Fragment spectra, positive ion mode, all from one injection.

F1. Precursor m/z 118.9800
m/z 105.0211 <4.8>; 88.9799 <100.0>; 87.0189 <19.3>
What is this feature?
Likely inorganic or metal-containing ion. This scan alone may not settle the call. Retention time: 11.5 min.

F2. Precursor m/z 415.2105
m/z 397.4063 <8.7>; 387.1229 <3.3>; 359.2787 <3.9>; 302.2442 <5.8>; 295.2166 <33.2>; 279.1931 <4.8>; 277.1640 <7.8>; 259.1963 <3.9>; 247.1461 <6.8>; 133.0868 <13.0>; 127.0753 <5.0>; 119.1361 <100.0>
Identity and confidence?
Ion formula probably C22H32NaO6+. This scan alone may not settle the call. Some main peaks are unassigned, so the spectrum may be mixed. Retention time: 11.5 min.

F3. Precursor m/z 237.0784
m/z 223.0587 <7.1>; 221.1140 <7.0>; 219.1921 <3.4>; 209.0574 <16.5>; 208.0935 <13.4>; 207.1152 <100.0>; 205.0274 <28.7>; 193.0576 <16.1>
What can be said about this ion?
Likely siloxane background ion. This scan alone may not settle the call. Retention time: 11.5 min.

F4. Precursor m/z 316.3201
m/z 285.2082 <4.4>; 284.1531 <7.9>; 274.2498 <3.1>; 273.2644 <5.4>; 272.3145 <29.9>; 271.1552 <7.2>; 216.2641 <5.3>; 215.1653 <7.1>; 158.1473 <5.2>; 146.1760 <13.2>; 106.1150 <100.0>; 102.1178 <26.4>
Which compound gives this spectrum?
Ion formula probably C19H42NO2+. This scan alone may not settle the call. Retention time: 11.5 min.

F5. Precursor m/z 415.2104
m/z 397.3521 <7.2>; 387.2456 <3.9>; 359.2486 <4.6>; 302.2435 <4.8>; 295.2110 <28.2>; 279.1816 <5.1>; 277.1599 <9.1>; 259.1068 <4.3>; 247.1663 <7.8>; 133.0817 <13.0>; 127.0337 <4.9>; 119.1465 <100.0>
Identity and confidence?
Ion formula probably C24H31O6+. This scan alone may not settle the call. Some main peaks are unassigned, so the spectrum may be mixed. Retention time: 11.5 min.

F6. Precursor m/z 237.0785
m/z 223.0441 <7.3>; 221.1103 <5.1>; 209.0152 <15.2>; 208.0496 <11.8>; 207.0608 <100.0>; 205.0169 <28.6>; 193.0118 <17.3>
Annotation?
Likely siloxane background ion. This scan alone may not settle the call. Retention time: 11.5 min.

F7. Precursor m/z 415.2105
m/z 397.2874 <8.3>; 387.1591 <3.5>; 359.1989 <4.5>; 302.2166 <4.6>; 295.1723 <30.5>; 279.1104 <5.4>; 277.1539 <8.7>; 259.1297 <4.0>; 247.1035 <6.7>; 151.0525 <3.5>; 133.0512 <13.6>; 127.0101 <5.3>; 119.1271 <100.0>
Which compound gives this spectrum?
Ion formula probably C24H31O6+. This scan alone may not settle the call. Some main peaks are unassigned, so the spectrum may be mixed. Retention time: 11.5 min.

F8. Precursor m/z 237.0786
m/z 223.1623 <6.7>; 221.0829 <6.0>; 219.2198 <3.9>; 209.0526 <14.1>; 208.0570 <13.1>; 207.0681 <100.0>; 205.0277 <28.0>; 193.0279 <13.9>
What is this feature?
Likely siloxane background ion. This scan alone may not settle the call. Retention time: 11.5 min.

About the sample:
Sample origin: Homo sapiens
MS platform: LTQ Orbitrap Velos (Thermo Scientific)
Material: maternal plasma
Study: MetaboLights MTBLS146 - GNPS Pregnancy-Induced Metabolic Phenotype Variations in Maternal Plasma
